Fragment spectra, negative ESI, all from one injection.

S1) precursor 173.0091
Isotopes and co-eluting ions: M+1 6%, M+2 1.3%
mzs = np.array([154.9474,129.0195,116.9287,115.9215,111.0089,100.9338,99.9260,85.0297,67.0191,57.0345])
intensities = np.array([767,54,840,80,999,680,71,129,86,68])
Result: Ion C6H5O6-, likely [M-H]- of C6H6O6; structure open. Some main peaks are unassigned, so the spectrum may be mixed. Eluted at 5.8 min. Collision energy 40.

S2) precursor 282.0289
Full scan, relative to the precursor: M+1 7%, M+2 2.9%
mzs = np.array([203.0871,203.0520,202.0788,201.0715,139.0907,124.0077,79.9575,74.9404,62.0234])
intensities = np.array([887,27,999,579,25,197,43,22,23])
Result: Composition C8H12NO8S-; not identified further. A better scan would help confirm this. Some main peaks are unassigned, so the spectrum may be mixed. Eluted at 5.8 min. Collision energy 40.

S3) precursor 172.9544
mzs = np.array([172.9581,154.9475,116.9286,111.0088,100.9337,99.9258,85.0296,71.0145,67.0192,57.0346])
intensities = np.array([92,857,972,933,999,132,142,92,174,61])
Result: Reads as inorganic or metal-containing ion. The spectrum may be mixed. Eluted at 5.8 min. Collision energy 40.

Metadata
Instrument: Thermo Orbitrap Exploris 120
Run type: pooled QC
This injection: chromatography: HILIC; Premier ZHILIC column (2.1 × 100 mm, 1.7 μm); material: Colon
Title: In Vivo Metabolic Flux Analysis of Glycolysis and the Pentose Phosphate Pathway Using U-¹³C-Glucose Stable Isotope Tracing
